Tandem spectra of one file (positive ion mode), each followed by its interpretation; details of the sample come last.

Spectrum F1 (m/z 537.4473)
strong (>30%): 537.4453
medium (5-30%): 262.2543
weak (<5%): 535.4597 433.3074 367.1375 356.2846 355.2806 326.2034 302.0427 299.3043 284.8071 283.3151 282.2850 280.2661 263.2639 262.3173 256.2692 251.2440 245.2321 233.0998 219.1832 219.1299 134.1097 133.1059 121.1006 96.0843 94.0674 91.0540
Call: Tentative composition C31H62NaO5+. This ion alone may not settle the call. Eluted at 701 s.

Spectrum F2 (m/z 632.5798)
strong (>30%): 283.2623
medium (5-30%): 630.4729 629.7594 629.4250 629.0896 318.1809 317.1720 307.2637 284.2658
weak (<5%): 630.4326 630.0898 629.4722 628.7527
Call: Tentative composition C37H78NO6+. Eluted at 693 s.
Peaks: 307.2637 C20H35O2+ | 283.2623 C18H35O2+
Candidates for C37H74O6 [M+NH4]+, with the chance of each: CCCCCCCCCCCCCCCC(=O)OCCOCCOCCOCCOCCCCCCCCCCCCC: 49% | not listed: 51%

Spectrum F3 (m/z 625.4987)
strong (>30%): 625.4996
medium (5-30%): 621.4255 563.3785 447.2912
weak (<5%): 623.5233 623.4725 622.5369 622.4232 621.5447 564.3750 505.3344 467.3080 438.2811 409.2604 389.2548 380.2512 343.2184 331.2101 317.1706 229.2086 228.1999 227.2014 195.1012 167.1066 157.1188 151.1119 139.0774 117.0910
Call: Tentative composition C35H70NaO7+. This ion alone may not settle the call. Eluted at 698 s.

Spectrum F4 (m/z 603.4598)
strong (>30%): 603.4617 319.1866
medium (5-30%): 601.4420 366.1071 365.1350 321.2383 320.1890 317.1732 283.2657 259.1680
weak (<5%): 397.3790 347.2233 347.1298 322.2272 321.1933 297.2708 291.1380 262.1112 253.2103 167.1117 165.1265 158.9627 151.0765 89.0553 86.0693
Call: Tentative composition C35H64NaO6+. Eluted at 694 s.
Peaks: 603.4617 precursor | 321.2383 C18H34NaO3+ | 319.1866 C17H28NaO4+ | 259.1680 C17H23O2+
Candidates for C35H64O6 [M+Na]+, with the chance of each: Longifolicin, CCCCCCCCCCCCCCC(O)C1CCC(C(O)CCC(O)CCCCCCCC2=CC(C)OC2=O)O1: 4% | Murisolin, CCCCCCCCCCCCC(O)C1CCC(C(O)CCCCCCCCCCC(O)CC2=CC(C)OC2=O)O1: 4% | Corossoline, CCCCCCCCCCCCC(O)C1CCC(C(O)CCCCC(O)CCCCCCCC2=CC(C)OC2=O)O1: 3% | not listed: 89%

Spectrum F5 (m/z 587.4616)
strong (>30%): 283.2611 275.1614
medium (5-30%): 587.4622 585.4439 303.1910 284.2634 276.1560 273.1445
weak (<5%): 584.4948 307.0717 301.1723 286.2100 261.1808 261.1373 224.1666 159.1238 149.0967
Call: Tentative composition C37H63O5+. This scan alone may not settle the call. Eluted at 706 s.

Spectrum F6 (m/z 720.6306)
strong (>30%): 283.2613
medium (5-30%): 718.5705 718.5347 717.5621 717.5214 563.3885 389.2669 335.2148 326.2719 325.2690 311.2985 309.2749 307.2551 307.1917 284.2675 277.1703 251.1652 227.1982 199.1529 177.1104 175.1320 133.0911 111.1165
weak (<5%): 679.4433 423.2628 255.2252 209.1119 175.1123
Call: Tentative composition C41H86NO8+. This scan alone may not settle the call. Eluted at 700 s.
Peaks: 283.2613 C18H35O2+ | 175.1320 C9H19O3+ | 111.1165 C8H15+
Candidates for C41H82O8 [M+NH4]+, with the chance of each: CCCCCCCCCCCCCCCC(=O)OCCOCCOCCOCCOCCOCCOCCCCCCCCCCCCC: 34% | not listed: 66%

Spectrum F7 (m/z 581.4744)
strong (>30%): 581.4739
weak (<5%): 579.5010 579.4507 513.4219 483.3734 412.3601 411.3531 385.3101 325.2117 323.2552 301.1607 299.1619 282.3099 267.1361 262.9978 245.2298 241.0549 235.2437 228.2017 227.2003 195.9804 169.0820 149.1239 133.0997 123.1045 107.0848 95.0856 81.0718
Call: Tentative composition C33H66NaO6+. This ion alone may not settle the call. Eluted at 694 s.

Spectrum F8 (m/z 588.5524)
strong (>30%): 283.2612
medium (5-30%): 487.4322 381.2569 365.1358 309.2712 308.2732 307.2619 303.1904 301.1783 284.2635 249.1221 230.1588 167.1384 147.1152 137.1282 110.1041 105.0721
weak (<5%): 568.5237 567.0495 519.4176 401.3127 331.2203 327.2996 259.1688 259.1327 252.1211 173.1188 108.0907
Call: Likely formula C35H70O5 ([M+NH4]+, ion C35H74NO5+). This scan alone may not settle the call. Eluted at 691 s.
Peaks: 487.4322 C29H59O5+ loss of C6H15N | 307.2619 C20H35O2+ | 283.2612 C18H35O2+
Candidates for C35H70O5 [M+NH4]+, with the chance of each: 2-[2-(2-tridecoxyethoxy)ethoxy]ethyl hexadecanoate, CCCCCCCCCCCCCCCC(=O)OCCOCCOCCOCCCCCCCCCCCCC: 42% | not listed: 58%

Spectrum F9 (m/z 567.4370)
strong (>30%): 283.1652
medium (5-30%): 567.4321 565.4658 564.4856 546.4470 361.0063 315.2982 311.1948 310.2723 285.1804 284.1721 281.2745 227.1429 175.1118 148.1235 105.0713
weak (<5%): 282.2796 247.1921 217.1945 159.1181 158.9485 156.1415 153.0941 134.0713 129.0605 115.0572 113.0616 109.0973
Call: Tentative composition C37H59O4+. This scan alone may not settle the call. Much of the strong signal is not assigned to this ion. Eluted at 706 s.

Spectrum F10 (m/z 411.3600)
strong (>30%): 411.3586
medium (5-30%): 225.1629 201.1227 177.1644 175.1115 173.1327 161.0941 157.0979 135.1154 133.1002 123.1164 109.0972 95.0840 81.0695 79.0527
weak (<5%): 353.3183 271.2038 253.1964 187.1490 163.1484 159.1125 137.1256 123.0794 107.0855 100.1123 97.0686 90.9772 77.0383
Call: Composition C29H47O+; not identified further. This scan alone may not settle the call. Eluted at 705 s.

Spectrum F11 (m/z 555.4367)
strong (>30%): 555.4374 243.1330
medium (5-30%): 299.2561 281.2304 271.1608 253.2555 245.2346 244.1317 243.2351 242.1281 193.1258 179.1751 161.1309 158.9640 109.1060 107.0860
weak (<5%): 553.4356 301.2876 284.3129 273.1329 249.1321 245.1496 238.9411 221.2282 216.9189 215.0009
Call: Tentative composition C31H59N2O6+. This scan alone may not settle the call. Eluted at 700 s.
Peaks: 301.2876 C22H37+ | 299.2561 C18H35O3+ | 273.1329 C13H21O6+ | 249.1321 C11H21O6+ | 245.1496 C11H21N2O4+ | 244.1317 C15H18NO2+ | 243.1330 C11H19N2O4+ | 107.0860 C8H11+
Candidates for C31H58N2O6 [M+H]+, with the chance of each: CCCCCCCCCCCCCCCC(=O)NC(CCC(=O)NCCCCCC(=O)O)C(=O)OC(C)(C)C: 13% | CCCCCCCCCCCCCCCC(=O)NC(CCC(=O)NC(CCCC)C(=O)O)C(=O)OC(C)(C)C: 11% | not listed: 76%

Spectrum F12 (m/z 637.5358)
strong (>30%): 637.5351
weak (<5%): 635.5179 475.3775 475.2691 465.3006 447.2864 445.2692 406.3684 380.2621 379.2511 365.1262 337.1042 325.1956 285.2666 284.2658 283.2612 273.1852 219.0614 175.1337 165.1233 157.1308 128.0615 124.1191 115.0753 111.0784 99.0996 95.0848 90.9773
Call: Composition C37H74NaO6+; not identified further. This ion alone may not settle the call. Eluted at 701 s.

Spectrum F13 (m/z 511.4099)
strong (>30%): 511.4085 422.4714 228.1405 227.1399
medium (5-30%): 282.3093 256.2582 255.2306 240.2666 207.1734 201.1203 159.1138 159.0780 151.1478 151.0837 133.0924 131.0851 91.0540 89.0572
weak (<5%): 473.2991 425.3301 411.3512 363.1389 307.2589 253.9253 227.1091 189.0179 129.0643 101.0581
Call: Low-mass fragments fit 151.1478 C11H19+, 131.0851 C10H11+, 91.0540 C7H7+. Formula: undetermined. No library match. Eluted at 705 s.

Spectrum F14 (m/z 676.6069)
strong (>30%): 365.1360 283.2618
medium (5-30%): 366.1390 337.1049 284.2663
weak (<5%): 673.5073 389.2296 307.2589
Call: [M+NH4]+ of C39H78O7; probably CCCCCCCCCCCCCCCC(=O)OCCOCCOCCOCCOCCOCCCCCCCCCCCCC or a near isomer. Eluted at 694 s.
Peaks: 283.2618 C18H35O2+
Candidates for C39H78O7 [M+NH4]+, with the chance of each: CCCCCCCCCCCCCCCC(=O)OCCOCCOCCOCCOCCOCCCCCCCCCCCCC: 72% | not listed: 28%

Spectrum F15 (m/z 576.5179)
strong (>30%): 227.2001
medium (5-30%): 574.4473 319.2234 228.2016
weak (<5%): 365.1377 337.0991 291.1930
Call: [M+NH4]+ of C33H66O6; a weak lead is 2-[2-[2-(2-tridecoxyethoxy)ethoxy]ethoxy]ethyl dodecanoate, CCCCCCCCCCCCCOCCOCCOCCOCCOC(=O)CCCCCCCCCCC or something close to it. This scan alone may not settle the call. Eluted at 693 s.
Peaks: 227.2001 C14H27O2+
Candidates for C33H66O6 [M+NH4]+, with the chance of each: 2-[2-[2-(2-tridecoxyethoxy)ethoxy]ethoxy]ethyl dodecanoate, CCCCCCCCCCCCCOCCOCCOCCOCCOC(=O)CCCCCCCCCCC: 50% | not listed: 50%

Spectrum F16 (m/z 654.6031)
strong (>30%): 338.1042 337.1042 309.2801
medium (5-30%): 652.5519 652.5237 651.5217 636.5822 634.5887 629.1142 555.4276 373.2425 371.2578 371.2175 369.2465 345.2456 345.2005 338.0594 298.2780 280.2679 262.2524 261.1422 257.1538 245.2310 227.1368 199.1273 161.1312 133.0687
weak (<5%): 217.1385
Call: Tentative composition C40H80NO5+. This scan alone may not settle the call. Eluted at 702 s.

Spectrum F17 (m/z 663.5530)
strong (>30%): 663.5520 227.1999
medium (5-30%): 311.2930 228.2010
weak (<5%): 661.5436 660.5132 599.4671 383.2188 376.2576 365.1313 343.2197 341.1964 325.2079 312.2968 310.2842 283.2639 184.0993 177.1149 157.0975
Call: Tentative composition C41H75O6+. Eluted at 698 s.
Peaks: 663.5520 precursor | 311.2930 C20H39O2+ | 227.1999 C14H27O2+

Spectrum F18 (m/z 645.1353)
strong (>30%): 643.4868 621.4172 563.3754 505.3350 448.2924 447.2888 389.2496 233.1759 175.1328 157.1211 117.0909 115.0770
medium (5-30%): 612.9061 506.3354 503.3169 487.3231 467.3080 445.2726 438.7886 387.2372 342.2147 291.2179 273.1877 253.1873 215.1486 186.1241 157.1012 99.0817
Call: Low-mass fragments fit 157.1012 C12H13+, 117.0909 C6H13O2+. Formula: undetermined. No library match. Eluted at 704 s.

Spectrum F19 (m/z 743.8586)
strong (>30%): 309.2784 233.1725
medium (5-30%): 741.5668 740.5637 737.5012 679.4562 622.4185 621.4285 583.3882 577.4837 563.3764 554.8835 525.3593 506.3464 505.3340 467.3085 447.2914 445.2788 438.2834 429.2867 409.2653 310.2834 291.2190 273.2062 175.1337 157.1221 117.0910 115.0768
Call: Low-mass fragments fit 157.1221 C9H17O2+, 117.0910 C6H13O2+. Formula: undetermined. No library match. Eluted at 689 s.

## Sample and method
Source: Homo sapiens
Instrument: maXis
Study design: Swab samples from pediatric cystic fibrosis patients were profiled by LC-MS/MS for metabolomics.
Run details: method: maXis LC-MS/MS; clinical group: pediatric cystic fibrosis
Dataset: Pediatric CF samples
Tags: Cystic fibrosis, pediatric
Accession: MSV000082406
